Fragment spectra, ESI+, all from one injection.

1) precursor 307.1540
very strong (>50%): [233.0807 [C13H13O4+ (C4H10O lost)], 243.0651, 247.1325 [C15H19O3+ (C2H4O2 lost)]]
strong (20-50%): [107.0859 [C8H11+], 119.0857 [C9H11+], 133.1011 [C10H13+], 145.1013 [C11H13+], 159.0805 [C11H11O+], 159.1168 [C12H15+], 173.0959 [C12H13O+], 173.1324 [C13H17+], 187.1118 [C13H15O+], 187.1480 [C14H19+], 201.0910 [C13H13O2+], 201.1274 [C14H17O+], 205.1221 [C13H17O2+], 215.0703, 215.1067 [C14H15O2+ (C3H8O3 lost)], 215.1425 [C15H19O+ (C2H4O4 lost)], 219.1379 [C14H19O2+ (C3H4O3 lost)], 229.1226 [C15H17O2+ (C2H6O3 lost)], 229.1578, 233.1161, 247.0959 [C14H15O4+ (C3H8O lost)], 247.1691, 257.1540, 275.0919, 275.1280 [C16H19O4+ (CH4O lost)], 275.1643, 289.1802, 307.1533 [precursor]]
medium (5-20%): [81.0704 [C6H9+], 105.0701 [C8H9+], 149.1324 [C11H17+], 187.0751 [C12H11O2+], 233.1528]
Annotation: Ion formula C17H23O5+; adduct and structure open. Confidence 1.00. Eluted at 309 s.

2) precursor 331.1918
very strong (>50%): [98.9846, 299.1643 [C19H23O3+ (CH4O lost)], 331.1900 [precursor]]
strong (20-50%): [119.0860 [C9H11+], 133.1016 [C10H13+], 157.1013 [C12H13+], 171.1165 [C13H15+], 173.0961 [C12H13O+], 183.1173 [C14H15+], 197.1329 [C15H17+], 211.1117 [C15H15O+], 225.1277 [C16H17O+], 229.1222 [C15H17O2+], 239.1063, 253.1592 [C18H21O+ (C2H6O3 lost)], 257.1165 [C16H17O3+ (C4H10O lost)], 257.1538 [C17H21O2+ (C3H6O2 lost)], 271.0992, 271.1345 [C17H19O3+ (C3H8O lost)], 271.1671, 285.1853 [C19H25O2+ (CH2O2 lost)], 299.1280, 313.1799 [C20H25O3+ (H2O lost)]]
medium (5-20%): [81.0706 [C6H9+], 95.0497 [C6H7O+], 95.0861 [C7H11+], 105.0705 [C8H9+], 107.0859 [C8H11+], 109.0653 [C7H9O+], 121.1011 [C9H13+], 135.0807 [C9H11O+], 145.1015 [C11H13+], 147.0805 [C10H11O+], 161.0959 [C11H13O+], 165.0914 [C10H13O2+], 243.1384 [C16H19O2+ (C4H8O2 lost)]]
Annotation: Ion formula probably C20H27O4+. Confidence 0.57. Eluted at 311 s.
Ranked candidates for C20H26O4 [M+H]+: COC(=O)C12CCC(=O)C=C1CCC1C3CCC(=O)C3(C)CCC12, p=5% | C=C1C(=O)C23CCC4C(C(=O)OC)CC(=O)CC4(C)C2CCC1C3, p=5% | none of these, p=90%

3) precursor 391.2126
very strong (>50%): [149.0234 [C8H5O3+]]
strong (20-50%): [359.1852 [C21H27O5+ (CH4O lost)], 391.2149 [precursor]]
medium (5-20%): [81.0705 [C6H9+], 93.0707 [C7H9+], 95.0863 [C7H11+], 107.0862 [C8H11+], 109.0652 [C7H9O+], 109.1013 [C8H13+], 119.0859 [C9H11+], 121.1018 [C9H13+], 123.0809 [C8H11O+], 131.0857 [C10H11+], 133.1012 [C10H13+], 135.0807 [C9H11O+], 137.0602 [C8H9O2+], 137.0961 [C9H13O+], 145.1011 [C11H13+], 147.1166 [C11H15+], 157.1012 [C12H13+], 159.1172 [C12H15+], 173.0966 [C12H13O+], 175.1118 [C12H15O+], 183.1159, 187.1117 [C13H15O+], 211.1113 [C15H15O+], 225.1277 [C16H17O+], 267.1385, 281.1539 [C19H21O2+], 285.1489 [C18H21O3+], 299.1279, 299.1646 [C19H23O3+ (C3H8O3 lost)], 313.1794 [C20H25O3+ (C2H6O3 lost)], 341.1748 [C21H25O4+ (CH6O2 lost)], 359.1472, 373.1982]
Annotation: Likely formula C22H30O6 ([M+H]+, ion C22H31O6+). Confidence 0.81. Eluted at 313 s.

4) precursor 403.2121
very strong (>50%): [329.1746 [C20H25O4+ (C3H6O2 lost)], 353.1747 [C22H25O4+ (CH6O2 lost)], 403.2112 [precursor]]
strong (20-50%): [95.0861 [C7H11+], 133.1011 [C10H13+], 227.1431 [C16H19O+], 273.1483 [C17H21O3+], 283.1686 [C19H23O2+], 311.1648 [C20H23O3+ (C3H8O3 lost)], 325.1803 [C21H25O3+ (C2H6O3 lost)], 371.1859 [C22H27O5+ (CH4O lost)], 385.1982]
medium (5-20%): [93.0705 [C7H9+], 105.0702 [C8H9+], 107.0862 [C8H11+], 109.1015 [C8H13+], 119.0857 [C9H11+], 121.1013 [C9H13+], 131.0858 [C10H11+], 135.0808 [C9H11O+], 145.1012 [C11H13+], 149.0962 [C10H13O+], 157.1011 [C12H13+], 159.1166 [C12H15+], 161.0964 [C11H13O+], 199.1118 [C14H15O+], 209.1324 [C16H17+], 233.1530 [C15H21O2+], 237.1635 [C18H21+], 255.1745 [C18H23O+], 265.1594 [C19H21O+], 267.1739 [C19H23O+], 297.1862 [C20H25O2+], 301.1776, 307.1704 [C21H23O2+ (C2H8O4 lost)], 339.1960 [C22H27O3+ (CH2O2 + H2O lost)]]
Annotation: Ion formula C23H31O6+; adduct and structure open. A better scan would help confirm this. Confidence 0.97. Eluted at 315 s.

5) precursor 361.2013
very strong (>50%): [95.0860 [C7H11+], 107.0858 [C8H11+], 119.0861 [C9H11+], 121.1014 [C9H13+], 243.1383 [C16H19O2+], 271.1342 [C17H19O3+ (C4H10O2 lost)], 285.1505 [C18H21O3+ (C3H8O2 lost)], 285.1861 [C19H25O2+ (C2H4O3 lost)], 303.1604 [C18H23O4+ (C3H6O lost)], 313.1812 [C20H25O3+ (CH4O2 lost)], 331.1548 [C19H23O5+ (C2H6 lost)], 331.1918 [C20H27O4+ (CH2O lost)], 345.2079]
strong (20-50%): [81.0705 [C6H9+], 93.0704 [C7H9+], 105.0704 [C8H9+], 109.1018 [C8H13+], 123.0808 [C8H11O+], 133.1013 [C10H13+], 135.0806 [C9H11O+], 145.1015 [C11H13+], 149.0967 [C10H13O+], 159.1173 [C12H15+], 171.1163, 175.1111, 183.1166 [C14H15+], 187.1121 [C13H15O+], 197.1325 [C15H17+], 211.1120 [C15H15O+], 225.1269 [C16H17O+], 229.1224 [C15H17O2+], 253.1229, 257.1541 [C17H21O2+], 271.1700 [C18H23O2+ (C3H6O3 lost)], 303.1970 [C19H27O3+ (C2H2O2 lost)], 313.1446 [C19H21O4+ (C2H8O lost)]]
Annotation: Likely formula C21H28O5 ([M+H]+, ion C21H29O5+). Confidence 0.71. Eluted at 316 s.

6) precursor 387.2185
very strong (>50%): [387.2164 [precursor]]
strong (20-50%): [93.0705 [C7H9+], 95.0862 [C7H11+], 105.0702 [C8H9+], 107.0859 [C8H11+], 119.0857 [C9H11+], 133.1016 [C10H13+], 135.0806 [C9H11O+], 145.1017 [C11H13+], 149.0968 [C10H13O+], 159.1173 [C12H15+], 161.0963 [C11H13O+], 203.1075 [C13H15O2+], 204.1028, 267.1386 [C18H19O2+], 309.1844 [C21H25O2+ (C2H6O3 lost)], 327.1587 [C20H23O4+ (C3H8O lost)], 355.1567, 355.1884]
medium (5-20%): [81.0706 [C6H9+], 109.0652 [C7H9O+], 109.1015 [C8H13+], 121.1015 [C9H13+], 123.0807 [C8H11O+], 131.0863 [C10H11+], 135.1171 [C10H15+], 147.0808 [C10H11O+], 147.1168 [C11H15+], 149.0598 [C9H9O2+], 157.1014 [C12H13+], 159.0806 [C11H11O+], 225.1279 [C16H17O+], 313.1795 [C20H25O3+ (C3H6O2 lost)], 327.1964 [C21H27O3+ (C2H4O2 lost)], 369.2055 [C23H29O4+ (H2O lost)], 369.2434]
Annotation: Ion formula probably C23H31O5+. A better scan would help confirm this. Confidence 0.74. Eluted at 316 s.

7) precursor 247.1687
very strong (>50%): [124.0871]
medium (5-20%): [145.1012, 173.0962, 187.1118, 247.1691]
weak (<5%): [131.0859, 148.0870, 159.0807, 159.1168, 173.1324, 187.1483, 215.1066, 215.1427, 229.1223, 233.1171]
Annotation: Ion formula C16H23O2+; adduct and structure open. Eluted at 319 s.

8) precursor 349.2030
very strong (>50%): [317.1750 [C19H25O4+ (CH4O lost)], 349.2000 [precursor]]
strong (20-50%): [81.0705 [C6H9+], 93.0706 [C7H9+], 95.0861 [C7H11+], 105.0703 [C8H9+], 107.0861 [C8H11+], 109.1015 [C8H13+], 119.0859 [C9H11+], 121.1012 [C9H13+], 133.1015 [C10H13+], 135.0809 [C9H11O+], 145.1010 [C11H13+], 159.1166 [C12H15+], 161.0959 [C11H13O+], 169.1009 [C13H13+], 173.0963 [C12H13O+], 187.1127 [C13H15O+], 197.1326 [C15H17+], 211.1119, 215.1070 [C14H15O2+], 215.1422, 229.1230 [C15H17O2+], 229.1584 [C16H21O+], 239.1428 [C17H19O+], 243.1384 [C16H19O2+], 257.1176, 257.1533 [C17H21O2+ (C3H8O3 lost)], 271.1697 [C18H23O2+ (C2H6O3 lost)], 285.1491 [C18H21O3+ (C2H8O2 lost)], 289.1432 [C17H21O4+ (C3H8O lost)], 289.1796 [C18H25O3+ (C2H4O2 lost)], 299.1644 [C19H23O3+ (CH6O2 lost)], 317.1389, 331.1909 [C20H27O4+ (H2O lost)]]
medium (5-20%): [171.1168 [C13H15+]]
Annotation: Likely formula C20H28O5 ([M+H]+, ion C20H29O5+). Confidence 0.71. Eluted at 320 s.

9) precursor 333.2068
very strong (>50%): [301.1452, 315.1970 [C20H27O3+ (H2O lost)], 333.2069 [precursor]]
strong (20-50%): [81.0704 [C6H9+], 95.0860 [C7H11+], 107.0859 [C8H11+], 109.1019 [C8H13+], 119.0858 [C9H11+], 121.1016 [C9H13+], 123.1168 [C9H15+], 133.1013 [C10H13+], 145.1015 [C11H13+], 157.1010 [C12H13+], 159.1172 [C12H15+], 161.0969 [C11H13O+], 171.1168 [C13H15+], 173.0970 [C12H13O+], 185.0961 [C13H13O+], 185.1322 [C14H17+], 187.1117 [C13H15O+], 199.1121 [C14H15O+], 213.1273 [C15H17O+], 227.1079, 227.1425 [C16H19O+], 241.1229, 241.1585 [C17H21O+ (C3H8O3 lost)], 255.1374 [C17H19O2+ (C3H10O2 lost)], 255.1755 [C18H23O+ (C2H6O3 lost)], 259.1342 [C16H19O3+ (C4H10O lost)], 269.1909 [C19H25O+ (CH2O2 + H2O lost)], 273.1495 [C17H21O3+ (C3H8O lost)], 273.1841 [C18H25O2+ (C2H4O2 lost)], 283.1706 [C19H23O2+ (CH6O2 lost)], 287.2019 [C19H27O2+ (CH2O2 lost)], 297.1845 [C20H25O2+ (2 H2O lost)], 301.1815 [C19H25O3+ (CH4O lost)]]
Annotation: Likely formula C20H28O4 ([M+H]+, ion C20H29O4+). Confidence 0.71. Eluted at 324 s.

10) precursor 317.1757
very strong (>50%): [257.1532 [C17H21O2+ (C2H4O2 lost)], 299.2008, 317.1740 [precursor]]
strong (20-50%): [95.0861 [C7H11+], 107.0858 [C8H11+], 119.0860 [C9H11+], 121.1016 [C9H13+], 123.0808 [C8H11O+], 131.0858 [C10H11+], 133.1012 [C10H13+], 145.1013 [C11H13+], 147.1171 [C11H15+], 149.0964 [C10H13O+], 157.1014 [C12H13+], 169.1014 [C13H13+], 173.0963 [C12H13O+], 183.1173 [C14H15+], 187.1121 [C13H15O+], 197.1327 [C15H17+], 215.1437 [C15H19O+], 225.1281 [C16H17O+ (C3H8O3 lost)], 229.1229 [C15H17O2+ (C4H8O2 lost)], 239.1441 [C17H19O+ (C2H6O3 lost)], 243.1374 [C16H19O2+ (C3H6O2 lost)], 257.1183 [C16H17O3+ (C3H8O lost)], 271.2058, 285.1492 [C18H21O3+ (CH4O lost)], 299.1641 [C19H23O3+ (H2O lost)]]
medium (5-20%): [93.0704 [C7H9+], 109.1015 [C8H13+], 123.1170 [C9H15+], 135.0806 [C9H11O+], 161.0962 [C11H13O+], 197.0966 [C14H13O+], 201.0916 [C13H13O2+], 271.1699 [C18H23O2+ (CH2O2 lost)]]
Annotation: Ion formula C19H25O4+; adduct and structure open. Confidence 1.00. Eluted at 333 s.

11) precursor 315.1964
very strong (>50%): [315.1962 [precursor]]
strong (20-50%): [95.0859 [C7H11+], 121.1016 [C9H13+], 213.1277 [C15H17O+], 255.1392 [C17H19O2+ (C3H8O lost)], 283.1327, 297.1850 [C20H25O2+ (H2O lost)]]
medium (5-20%): [81.0705 [C6H9+], 105.0704 [C8H9+], 107.0860 [C8H11+], 109.0655 [C7H9O+], 109.1017 [C8H13+], 119.0860 [C9H11+], 123.1169 [C9H15+], 131.0855 [C10H11+], 133.1013 [C10H13+], 135.0809 [C9H11O+], 145.1014 [C11H13+], 147.0807 [C10H11O+], 147.1174 [C11H15+], 159.1172 [C12H15+], 171.1171 [C13H15+], 173.0963 [C12H13O+], 187.1119 [C13H15O+], 195.1170 [C15H15+], 199.1121 [C14H15O+], 209.1333 [C16H17+], 223.1119, 227.1071 [C15H15O2+ (C5H12O lost)], 233.1536 [C15H21O2+ (C5H6O lost)], 237.1275 [C17H17O+ (C3H10O2 lost)], 241.0875, 241.1227 [C16H17O2+ (C4H10O lost)], 269.1901 [C19H25O+ (CH2O2 lost)], 283.1691 [C19H23O2+ (CH4O lost)], 297.1496]
Annotation: Ion formula C20H27O3+; adduct and structure open. A better scan would help confirm this. Confidence 0.92. Eluted at 336 s.

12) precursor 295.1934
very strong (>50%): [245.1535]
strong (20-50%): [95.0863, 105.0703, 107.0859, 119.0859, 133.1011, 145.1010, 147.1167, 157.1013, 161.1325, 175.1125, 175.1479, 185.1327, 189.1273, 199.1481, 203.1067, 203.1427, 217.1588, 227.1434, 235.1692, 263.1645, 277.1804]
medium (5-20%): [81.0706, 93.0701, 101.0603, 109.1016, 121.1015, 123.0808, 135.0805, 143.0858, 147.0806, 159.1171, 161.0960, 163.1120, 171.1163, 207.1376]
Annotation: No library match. Formula: undetermined. By mass alone: 161.1325 C12H17+, 159.1171 C12H15+, 147.1167 C11H15+, 145.1010 C11H13+, 133.1011 C10H13+, 121.1015 C9H13+, 119.0859 C9H11+, 109.1016 C8H13+, 107.0859 C8H11+, 105.0703 C8H9+, 95.0863 C7H11+, 93.0701 C7H9+, 81.0706 C6H9+. Eluted at 338 s.

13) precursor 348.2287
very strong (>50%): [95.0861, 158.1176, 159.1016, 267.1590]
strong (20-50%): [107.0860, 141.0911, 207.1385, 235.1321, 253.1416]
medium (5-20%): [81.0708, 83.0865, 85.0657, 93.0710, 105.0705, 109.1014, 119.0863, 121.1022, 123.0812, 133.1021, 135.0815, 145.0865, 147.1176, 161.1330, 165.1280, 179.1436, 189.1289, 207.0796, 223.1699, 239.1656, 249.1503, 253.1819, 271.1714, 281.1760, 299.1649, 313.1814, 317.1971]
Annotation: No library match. Candidate ion formulas, none certain: C19H30N3O3+, score 0.58. If right, neutral C19H29N3O3, [M+H]+. If C19H30N3O3+: peaks explained: 271.1714 C18H23O2+, 253.1819 C15H25O3+, 249.1503 C15H21O3+, 239.1656 C14H23O3+, 223.1699 C14H23O2+, 207.1385 C13H19O2+, 189.1289 C13H17O+, 179.1436 C12H19O+, 165.1280 C11H17O+, 161.1330 C12H17+, 159.1016 C8H15O3+, 158.1176 C8H16NO2+, 147.1176 C11H15+, 145.0865 C7H13O3+, 141.0911 C8H13O2+, 135.0815 C9H11O+, 133.1021 C10H13+, 123.0812 C8H11O+, 121.1022 C9H13+, 119.0863 C9H11+, 109.1014 C8H13+, 107.0860 C8H11+, 105.0705 C8H9+, 95.0861 C7H11+, 93.0710 C7H9+, 85.0657 C5H9O+, 83.0865 C6H11+, 81.0708 C6H9+. Eluted at 349 s.

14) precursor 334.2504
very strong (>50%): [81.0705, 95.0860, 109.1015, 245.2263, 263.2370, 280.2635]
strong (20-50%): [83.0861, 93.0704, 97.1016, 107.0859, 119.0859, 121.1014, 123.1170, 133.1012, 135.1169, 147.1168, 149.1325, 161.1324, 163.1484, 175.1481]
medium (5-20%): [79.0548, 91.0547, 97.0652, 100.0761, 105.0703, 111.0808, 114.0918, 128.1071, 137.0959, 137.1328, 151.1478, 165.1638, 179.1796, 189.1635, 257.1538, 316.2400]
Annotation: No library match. Candidate ion formulas, none certain: C17H37NO3P+, score 0.15; C19H32N3O2+, score 0.11. By mass alone: 165.1638 C12H21+, 163.1484 C12H19+, 161.1324 C12H17+, 151.1478 C11H19+, 149.1325 C11H17+, 147.1168 C11H15+, 137.1328 C10H17+, 135.1169 C10H15+, 133.1012 C10H13+, 123.1170 C9H15+, 121.1014 C9H13+, 119.0859 C9H11+, 109.1015 C8H13+, 107.0859 C8H11+, 105.0703 C8H9+, 97.1016 C7H13+, 95.0860 C7H11+, 93.0704 C7H9+, 91.0547 C7H7+, 83.0861 C6H11+, 81.0705 C6H9+, 79.0548 C6H7+. Eluted at 381 s.

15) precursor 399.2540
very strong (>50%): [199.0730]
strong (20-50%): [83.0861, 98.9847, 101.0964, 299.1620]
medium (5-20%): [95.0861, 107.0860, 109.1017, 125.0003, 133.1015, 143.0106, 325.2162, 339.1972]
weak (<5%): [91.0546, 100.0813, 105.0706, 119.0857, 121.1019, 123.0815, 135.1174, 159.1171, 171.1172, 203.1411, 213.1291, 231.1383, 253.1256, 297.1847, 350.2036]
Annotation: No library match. Formula: undetermined. By mass alone: 133.1015 C10H13+, 109.1017 C8H13+, 107.0860 C8H11+, 95.0861 C7H11+, 83.0861 C6H11+. Eluted at 382 s.

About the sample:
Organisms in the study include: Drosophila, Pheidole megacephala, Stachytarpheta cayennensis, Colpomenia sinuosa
Mass spectrometer: Q Exactive
Method: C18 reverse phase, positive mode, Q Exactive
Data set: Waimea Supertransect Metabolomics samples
